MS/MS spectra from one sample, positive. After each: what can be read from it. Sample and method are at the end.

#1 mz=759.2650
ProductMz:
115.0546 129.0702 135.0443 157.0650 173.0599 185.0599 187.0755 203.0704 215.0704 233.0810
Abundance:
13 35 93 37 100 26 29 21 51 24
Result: Tentative composition C41H43O14+. Collision energy 27.5.
Peak formulas, by exact mass: 115.0546 = C9H7+; 129.0702 = C10H9+; 135.0443 = C8H7O2+; 157.0650 = C11H9O+; 173.0599 = C11H9O2+; 185.0599 = C12H9O2+; 187.0755 = C12H11O2+; 203.0704 = C12H11O3+; 215.0704 = C13H11O3+; 233.0810 = C13H13O4+
Structure candidates for C41H42O14 [M+H]+, most likely first: Zanthpodocarpins A, COc1ccc(C2OCC3C2COC3C2C(=O)C=C3OCOC3(Oc3ccc(C4OCC5C(c6ccc7c(c6)OCO7)OCC45)cc3OC)C2O)cc1OC: 0.38; CC(C)=CCc1c(C2Oc3cc(O)c(C4c5ccc(OC6OCC(O)C(O)C6O)cc5OC5c6ccc(O)c(O)c6COC54)cc3CC2O)ccc(O)c1O (in silico): 0.04; none of these: 0.58

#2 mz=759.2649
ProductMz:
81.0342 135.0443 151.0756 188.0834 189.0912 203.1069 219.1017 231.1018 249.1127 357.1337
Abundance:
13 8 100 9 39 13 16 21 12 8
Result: [M+H]+ of C41H42O14; a weak lead is Zanthpodocarpins A, COc1ccc(C2OCC3C2COC3C2C(=O)C=C3OCOC3(Oc3ccc(C4OCC5C(c6ccc7c(c6)OCO7)OCC45)cc3OC)C2O)cc1OC or something close to it. Class: Furanoid lignans. Collision energy 27.5.
Peak formulas, by exact mass: 81.0342 = C5H5O+; 135.0443 = C8H7O2+; 151.0756 = C9H11O2+; 189.0912 = C12H13O2+; 203.1069 = C13H15O2+; 219.1017 = C13H15O3+; 231.1018 = C14H15O3+; 249.1127 = C14H17O4+; 357.1337 = C20H21O6+
Structure candidates for C41H42O14 [M+H]+, most likely first: Zanthpodocarpins A, COc1ccc(C2OCC3C2COC3C2C(=O)C=C3OCOC3(Oc3ccc(C4OCC5C(c6ccc7c(c6)OCO7)OCC45)cc3OC)C2O)cc1OC: 0.32; none of these: 0.68

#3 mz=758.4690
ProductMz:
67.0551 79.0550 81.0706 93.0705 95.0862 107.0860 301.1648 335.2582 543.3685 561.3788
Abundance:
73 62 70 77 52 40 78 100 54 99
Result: C39H68NO13+; most likely C39H64O13 as [M+NH4]+. No structure assigned. Collision energy 27.5.
Peak formulas, by exact mass: 67.0551 = C5H7+; 79.0550 = C6H7+; 81.0706 = C6H9+; 93.0705 = C7H9+; 95.0862 = C7H11+; 107.0860 = C8H11+; 301.1648 = C15H25O6+; 335.2582 = C21H35O3+; 561.3788 = C33H53O7+

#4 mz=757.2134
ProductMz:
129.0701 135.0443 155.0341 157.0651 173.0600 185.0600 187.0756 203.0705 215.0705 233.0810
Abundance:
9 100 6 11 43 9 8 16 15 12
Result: Ranked ion formulas (unconfirmed): C40H37O15+ 0.64. If right, neutral C40H36O15, [M+H]+. If C40H37O15+: assigned ions: 233.0810 C13H13O4+, 215.0705 C13H11O3+, 203.0705 C12H11O3+, 187.0756 C12H11O2+, 185.0600 C12H9O2+, 173.0600 C11H9O2+, 157.0651 C11H9O+, 155.0341 C7H7O4+, 135.0443 C8H7O2+, 129.0701 C10H9+. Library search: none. Collision energy 27.5.

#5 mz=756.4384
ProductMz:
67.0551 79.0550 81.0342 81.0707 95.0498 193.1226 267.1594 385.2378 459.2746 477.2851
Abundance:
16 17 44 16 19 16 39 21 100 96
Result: Fragments with one fitting formula: 95.0498 C6H7O+, 81.0342 C5H5O+, 79.0550 C6H7+. No confident formula. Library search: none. Collision energy 27.5.

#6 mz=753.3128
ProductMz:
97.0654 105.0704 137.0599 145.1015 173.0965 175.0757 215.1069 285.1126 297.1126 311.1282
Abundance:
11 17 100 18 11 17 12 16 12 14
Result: Tentative composition C40H49O14+. Collision energy 27.5.
Peak formulas, by exact mass: 97.0654 = C6H9O+; 105.0704 = C8H9+; 137.0599 = C8H9O2+; 145.1015 = C11H13+; 173.0965 = C12H13O+; 175.0757 = C11H11O2+; 215.1069 = C14H15O2+; 285.1126 = C17H17O4+; 297.1126 = C18H17O4+; 311.1282 = C19H19O4+

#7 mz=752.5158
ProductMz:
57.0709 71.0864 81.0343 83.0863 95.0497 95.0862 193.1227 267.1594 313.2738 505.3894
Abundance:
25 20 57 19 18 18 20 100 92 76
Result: Ranked ion formulas (unconfirmed): C38H74NO13+ 0.60. If C38H74NO13+: peaks explained: 313.2738 C19H37O3+, 267.1594 C15H23O4+, 193.1227 C12H17O2+, 95.0862 C7H11+, 95.0497 C6H7O+, 83.0863 C6H11+, 81.0343 C5H5O+, 71.0864 C5H11+, 57.0709 C4H9+. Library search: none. Collision energy 27.5.

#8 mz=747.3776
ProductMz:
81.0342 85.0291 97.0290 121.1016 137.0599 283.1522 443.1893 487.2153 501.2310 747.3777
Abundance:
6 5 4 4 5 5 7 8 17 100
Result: Fragments with one fitting formula: 121.1016 C9H13+, 97.0290 C5H5O2+, 85.0291 C4H5O2+, 81.0342 C5H5O+. No confident formula. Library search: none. Collision energy 27.5.

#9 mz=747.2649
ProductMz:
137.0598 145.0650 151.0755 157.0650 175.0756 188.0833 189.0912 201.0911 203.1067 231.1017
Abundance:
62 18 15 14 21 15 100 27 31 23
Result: C40H43O14+; most likely C40H42O14 as [M+H]+. No structure assigned. Collision energy 27.5.
Peak formulas, by exact mass: 137.0598 = C8H9O2+; 145.0650 = C10H9O+; 151.0755 = C9H11O2+; 157.0650 = C11H9O+; 175.0756 = C11H11O2+; 188.0833 = C12H12O2+•; 189.0912 = C12H13O2+; 201.0911 = C13H13O2+; 203.1067 = C13H15O2+; 231.1017 = C14H15O3+

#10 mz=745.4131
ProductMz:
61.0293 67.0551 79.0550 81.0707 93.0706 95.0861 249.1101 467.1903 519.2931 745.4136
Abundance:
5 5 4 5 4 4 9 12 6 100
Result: C39H62NaO12+; most likely C39H62O12 as [M+Na]+. No structure assigned. Collision energy 27.5.
Peak formulas, by exact mass: 61.0293 = C2H5O2+; 67.0551 = C5H7+; 79.0550 = C6H7+; 81.0707 = C6H9+; 93.0706 = C7H9+; 95.0861 = C7H11+; 249.1101 = C12H18NaO4+; 467.1903 = C21H32NaO10+; 519.2931 = C27H44NaO8+; 745.4136 = C39H62NaO12+ precursor

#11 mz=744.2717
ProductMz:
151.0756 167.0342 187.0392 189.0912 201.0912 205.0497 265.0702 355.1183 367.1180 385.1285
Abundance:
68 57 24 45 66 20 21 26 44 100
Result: C33H46NO18+; most likely C33H42O18 as [M+NH4]+. No structure assigned. Collision energy 27.5.
Peak formulas, by exact mass: 151.0756 = C9H11O2+; 167.0342 = C8H7O4+; 187.0392 = C11H7O3+; 189.0912 = C12H13O2+; 201.0912 = C13H13O2+; 205.0497 = C11H9O4+; 355.1183 = C20H19O6+; 367.1180 = C21H19O6+; 385.1285 = C21H21O7+

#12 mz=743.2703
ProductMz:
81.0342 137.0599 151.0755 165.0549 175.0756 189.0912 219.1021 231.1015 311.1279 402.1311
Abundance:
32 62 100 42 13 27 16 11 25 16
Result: Tentative composition C41H43O13+. Collision energy 27.5.
Peak formulas, by exact mass: 81.0342 = C5H5O+; 137.0599 = C8H9O2+; 151.0755 = C9H11O2+; 165.0549 = C9H9O3+; 175.0756 = C11H11O2+; 189.0912 = C12H13O2+; 219.1021 = C13H15O3+; 231.1015 = C14H15O3+; 311.1279 = C19H19O4+; 402.1311 = C21H22O8+•
Structure candidates, most likely first: Zanthpodocarpin B, COc1cc(C2OCC3C(c4ccc(OC56OCOC5=CC(=O)C(C5OCC7C(c8ccc(OC)c(OC)c8)OCC75)C6O)c(OC)c4)OCC23)ccc1O as [M+H-H2O]+: 0.11; COc1cc(C2OCC3C(c4ccc(OC56C=C(C7OCC8C(c9ccc(OC)c(OC)c9)OCC78)C(=O)C=C5OCO6)c(OC)c4)OCC23)ccc1O as [M+H]+ (in silico): 0.04; none of these: 0.85

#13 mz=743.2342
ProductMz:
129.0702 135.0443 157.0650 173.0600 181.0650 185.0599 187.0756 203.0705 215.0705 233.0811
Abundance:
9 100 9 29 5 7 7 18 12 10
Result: Ranked ion formulas (unconfirmed): C40H39O14+ 0.67; C28H43N2O21+ 0.08. If right, neutral C40H38O14, [M+H]+. If C40H39O14+: assigned ions: 233.0811 C13H13O4+, 215.0705 C13H11O3+, 203.0705 C12H11O3+, 187.0756 C12H11O2+, 185.0599 C12H9O2+, 181.0650 C13H9O+, 173.0600 C11H9O2+, 157.0650 C11H9O+, 135.0443 C8H7O2+, 129.0702 C10H9+. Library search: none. Collision energy 27.5.

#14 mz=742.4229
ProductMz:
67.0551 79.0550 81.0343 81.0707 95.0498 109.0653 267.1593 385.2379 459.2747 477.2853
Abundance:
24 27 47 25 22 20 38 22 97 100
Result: Fragments with one fitting formula: 109.0653 C7H9O+, 95.0498 C6H7O+, 81.0343 C5H5O+. No confident formula. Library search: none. Collision energy 27.5.

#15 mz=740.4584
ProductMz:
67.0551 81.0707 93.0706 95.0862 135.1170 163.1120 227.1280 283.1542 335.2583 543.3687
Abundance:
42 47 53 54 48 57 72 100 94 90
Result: Tentative composition C39H66NO12+. Collision energy 27.5.
Peak formulas, by exact mass: 67.0551 = C5H7+; 81.0707 = C6H9+; 93.0706 = C7H9+; 95.0862 = C7H11+; 135.1170 = C10H15+; 163.1120 = C11H15O+; 227.1280 = C12H19O4+; 283.1542 = C15H23O5+; 335.2583 = C21H35O3+; 543.3687 = C33H51O6+

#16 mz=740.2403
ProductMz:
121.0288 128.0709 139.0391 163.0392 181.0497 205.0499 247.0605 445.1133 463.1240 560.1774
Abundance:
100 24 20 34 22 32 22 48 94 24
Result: Tentative composition C33H42NO18+. Collision energy 27.5.
Peak formulas, by exact mass: 121.0288 = C7H5O2+; 128.0709 = C6H10NO2+; 139.0391 = C7H7O3+; 163.0392 = C9H7O3+; 181.0497 = C9H9O4+; 205.0499 = C11H9O4+; 247.0605 = C13H11O5+; 445.1133 = C22H21O10+; 463.1240 = C22H23O11+; 560.1774 = C27H30NO12+

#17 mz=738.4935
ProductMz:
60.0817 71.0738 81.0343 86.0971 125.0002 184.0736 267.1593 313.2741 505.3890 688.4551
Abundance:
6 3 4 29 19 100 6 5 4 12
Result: Fragments with one fitting formula: 86.0971 C5H12N+. Ranked ion formulas (unconfirmed): C37H73NO11P+ 0.22. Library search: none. Collision energy 27.5.

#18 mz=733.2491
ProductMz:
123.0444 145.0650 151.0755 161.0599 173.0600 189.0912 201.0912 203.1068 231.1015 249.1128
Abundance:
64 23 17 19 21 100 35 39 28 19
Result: Ranked ion formulas (unconfirmed): C39H41O14+ 0.84; C27H45N2O21+ 0.11. If right, neutral C39H40O14, [M+H]+. If C39H41O14+: peaks explained: 249.1128 C14H17O4+, 231.1015 C14H15O3+, 203.1068 C13H15O2+, 201.0912 C13H13O2+, 189.0912 C12H13O2+, 173.0600 C11H9O2+, 161.0599 C10H9O2+, 151.0755 C9H11O2+, 145.0650 C10H9O+, 123.0444 C7H7O2+. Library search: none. Collision energy 27.5.

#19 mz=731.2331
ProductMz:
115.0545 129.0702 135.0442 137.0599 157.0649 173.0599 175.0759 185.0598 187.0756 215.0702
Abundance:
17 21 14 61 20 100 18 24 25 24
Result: Ranked ion formulas (unconfirmed): C39H39O14+ 0.61. If right, neutral C39H38O14, [M+H]+. If C39H39O14+: assigned ions: 215.0702 C13H11O3+, 187.0756 C12H11O2+, 185.0598 C12H9O2+, 175.0759 C11H11O2+, 173.0599 C11H9O2+, 157.0649 C11H9O+, 137.0599 C8H9O2+, 135.0442 C8H7O2+, 129.0702 C10H9+, 115.0545 C9H7+. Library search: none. Collision energy 27.5.

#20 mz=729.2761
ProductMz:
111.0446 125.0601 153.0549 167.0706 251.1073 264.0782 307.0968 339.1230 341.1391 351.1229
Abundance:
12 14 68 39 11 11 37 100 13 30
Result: Tentative composition C37H45O15+. Collision energy 27.5.
Peak formulas, by exact mass: 111.0446 = C6H7O2+; 125.0601 = C7H9O2+; 153.0549 = C8H9O3+; 167.0706 = C9H11O3+; 251.1073 = C17H15O2+; 264.0782 = C17H12O3+•; 307.0968 = C19H15O4+; 339.1230 = C20H19O5+; 341.1391 = C20H21O5+; 351.1229 = C21H19O5+

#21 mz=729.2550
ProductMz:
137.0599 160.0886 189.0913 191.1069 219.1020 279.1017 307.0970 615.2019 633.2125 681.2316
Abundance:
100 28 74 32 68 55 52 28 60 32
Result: C40H41O13+; most likely C40H40O13 as [M+H]+. No structure assigned. Collision energy 27.5.
Peak formulas, by exact mass: 137.0599 = C8H9O2+; 160.0886 = C11H12O+•; 189.0913 = C12H13O2+; 191.1069 = C12H15O2+; 219.1020 = C13H15O3+; 279.1017 = C18H15O3+; 307.0970 = C19H15O4+; 615.2019 = C38H31O8+; 633.2125 = C38H33O9+ (C2H8O4 lost)

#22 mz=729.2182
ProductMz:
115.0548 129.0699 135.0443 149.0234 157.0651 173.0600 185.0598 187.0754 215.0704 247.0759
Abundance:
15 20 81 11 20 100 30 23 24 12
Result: Fragments with one fitting formula: 129.0699 C10H9+, 115.0548 C9H7+. No confident formula. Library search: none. Collision energy 27.5.

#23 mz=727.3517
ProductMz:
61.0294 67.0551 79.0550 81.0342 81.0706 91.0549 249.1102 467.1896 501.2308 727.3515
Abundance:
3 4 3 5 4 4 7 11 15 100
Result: Fragments with one fitting formula: 91.0549 C7H7+, 81.0706 C6H9+, 81.0342 C5H5O+. Often a marker: 91.0549 (benzyl or tropylium); isomers are possible. Ranked ion formulas (unconfirmed): C34H56NaO15+ 0.17. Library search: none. Collision energy 27.5.

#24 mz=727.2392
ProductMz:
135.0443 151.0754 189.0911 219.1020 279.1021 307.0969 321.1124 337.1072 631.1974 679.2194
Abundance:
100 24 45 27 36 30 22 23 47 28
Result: C40H39O13+; most likely C40H38O13 as [M+H]+. No structure assigned. Collision energy 27.5.
Peak formulas, by exact mass: 135.0443 = C8H7O2+; 151.0754 = C9H11O2+; 189.0911 = C12H13O2+; 219.1020 = C13H15O3+; 279.1021 = C18H15O3+; 307.0969 = C19H15O4+; 321.1124 = C20H17O4+; 337.1072 = C20H17O5+; 631.1974 = C38H31O9+ (C2H8O4 lost); 679.2194 = C39H35O11+ (CH4O2 lost)

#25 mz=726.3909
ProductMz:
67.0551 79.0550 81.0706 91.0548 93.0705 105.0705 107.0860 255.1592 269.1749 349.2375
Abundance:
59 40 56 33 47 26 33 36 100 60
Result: Fragments with one fitting formula: 107.0860 C8H11+, 105.0705 C8H9+, 93.0705 C7H9+, 91.0548 C7H7+, 81.0706 C6H9+, 79.0550 C6H7+. Often a marker: 91.0548 (benzyl or tropylium); isomers are possible. No confident formula. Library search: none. Collision energy 27.5.

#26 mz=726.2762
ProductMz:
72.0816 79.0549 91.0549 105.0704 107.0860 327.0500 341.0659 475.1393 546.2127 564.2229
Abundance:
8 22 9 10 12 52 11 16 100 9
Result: C37H44NO14+; most likely C37H43NO14 as [M+H]+. No structure assigned. Collision energy 27.5.
Peak formulas, by exact mass: 72.0816 = C4H10N+; 79.0549 = C6H7+; 91.0549 = C7H7+; 105.0704 = C8H9+; 107.0860 = C8H11+; 327.0500 = C17H11O7+; 341.0659 = C18H13O7+; 475.1393 = C27H23O8+; 546.2127 = C31H32NO8+; 564.2229 = C31H34NO9+

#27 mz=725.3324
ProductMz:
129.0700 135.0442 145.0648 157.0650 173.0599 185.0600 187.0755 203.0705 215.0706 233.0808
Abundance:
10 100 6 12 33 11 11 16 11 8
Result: Ranked ion formulas (unconfirmed): C43H49O10+ 0.68. If right, neutral C43H48O10, [M+H]+. If C43H49O10+: peaks explained: 233.0808 C13H13O4+, 215.0706 C13H11O3+, 203.0705 C12H11O3+, 187.0755 C12H11O2+, 185.0600 C12H9O2+, 173.0599 C11H9O2+, 157.0650 C11H9O+, 145.0648 C10H9O+, 135.0442 C8H7O2+, 129.0700 C10H9+. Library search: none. Collision energy 27.5.

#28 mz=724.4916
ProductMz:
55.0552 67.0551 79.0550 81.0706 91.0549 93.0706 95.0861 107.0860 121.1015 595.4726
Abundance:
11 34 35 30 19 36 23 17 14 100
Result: [M+NH4]+ of C40H67O8P; probably CCC=CCC=CCC=CCCCCCCCC(=O)OCC(COP(=O)(O)OC)OC(=O)CCCCCCCC=CCC=CCC=CCC or a near isomer. Collision energy 27.5.
Peak formulas, by exact mass: 55.0552 = C4H7+; 67.0551 = C5H7+; 79.0550 = C6H7+; 81.0706 = C6H9+; 91.0549 = C7H7+; 93.0706 = C7H9+; 95.0861 = C7H11+; 107.0860 = C8H11+; 121.1015 = C9H13+
Structure candidates for C40H67O8P [M+NH4]+, most likely first: CCC=CCC=CCC=CCCCCCCCC(=O)OCC(COP(=O)(O)OC)OC(=O)CCCCCCCC=CCC=CCC=CCC: 0.79; none of these: 0.21

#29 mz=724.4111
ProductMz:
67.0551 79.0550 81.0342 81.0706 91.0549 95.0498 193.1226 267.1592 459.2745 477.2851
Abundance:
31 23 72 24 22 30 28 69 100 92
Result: Fragments with one fitting formula: 95.0498 C6H7O+, 91.0549 C7H7+, 81.0706 C6H9+, 81.0342 C5H5O+, 79.0550 C6H7+. Often a marker: 91.0549 (benzyl or tropylium); isomers are possible. No confident formula. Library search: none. Collision energy 27.5.

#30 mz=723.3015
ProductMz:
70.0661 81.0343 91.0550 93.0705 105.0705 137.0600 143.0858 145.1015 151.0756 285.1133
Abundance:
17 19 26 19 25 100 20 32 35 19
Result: Fragments with one fitting formula: 145.1015 C11H13+, 143.0858 C11H11+, 105.0705 C8H9+, 93.0705 C7H9+, 91.0550 C7H7+. Often a marker: 91.0550 (benzyl or tropylium); isomers are possible. No confident formula. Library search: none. Collision energy 27.5.

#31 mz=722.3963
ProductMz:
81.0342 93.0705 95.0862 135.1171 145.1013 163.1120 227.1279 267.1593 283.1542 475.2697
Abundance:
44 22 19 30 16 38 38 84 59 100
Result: Tentative composition C34H60NO15+. Collision energy 27.5.
Peak formulas, by exact mass: 81.0342 = C5H5O+; 93.0705 = C7H9+; 95.0862 = C7H11+; 135.1171 = C10H15+; 145.1013 = C11H13+; 163.1120 = C11H15O+; 227.1279 = C12H19O4+; 267.1593 = C15H23O4+; 283.1542 = C15H23O5+

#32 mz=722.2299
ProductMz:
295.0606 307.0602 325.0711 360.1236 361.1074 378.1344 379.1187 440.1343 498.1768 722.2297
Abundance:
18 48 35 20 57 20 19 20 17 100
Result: Tentative composition C33H40NO17+. Collision energy 27.5.
Peak formulas, by exact mass: 295.0606 = C17H11O5+; 307.0602 = C18H11O5+; 325.0711 = C18H13O6+; 360.1236 = C22H18NO4+; 361.1074 = C22H17O5+; 378.1344 = C22H20NO5+; 379.1187 = C22H19O6+; 440.1343 = C23H22NO8+; 498.1768 = C26H28NO9+; 722.2297 = C33H40NO17+ precursor

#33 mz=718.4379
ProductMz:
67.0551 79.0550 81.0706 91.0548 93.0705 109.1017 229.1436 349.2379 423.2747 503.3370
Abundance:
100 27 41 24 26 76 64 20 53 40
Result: C36H64NO13+; most likely C36H60O13 as [M+NH4]+. No structure assigned. Collision energy 27.5.
Peak formulas, by exact mass: 67.0551 = C5H7+; 79.0550 = C6H7+; 81.0706 = C6H9+; 91.0548 = C7H7+; 93.0705 = C7H9+; 109.1017 = C8H13+; 229.1436 = C12H21O4+; 349.2379 = C21H33O4+; 423.2747 = C24H39O6+

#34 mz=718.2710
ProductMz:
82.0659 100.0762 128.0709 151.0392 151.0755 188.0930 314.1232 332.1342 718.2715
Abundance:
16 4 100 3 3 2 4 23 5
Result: Ranked ion formulas (unconfirmed): C35H44NO15+ 0.73. If C35H44NO15+: assigned ions: 332.1342 C14H22NO8+, 314.1232 C14H20NO7+. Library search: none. Collision energy 27.5.

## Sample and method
Organism listed for the study: Zanthoxylum armatum
Instrument: Q Exactive
Dataset: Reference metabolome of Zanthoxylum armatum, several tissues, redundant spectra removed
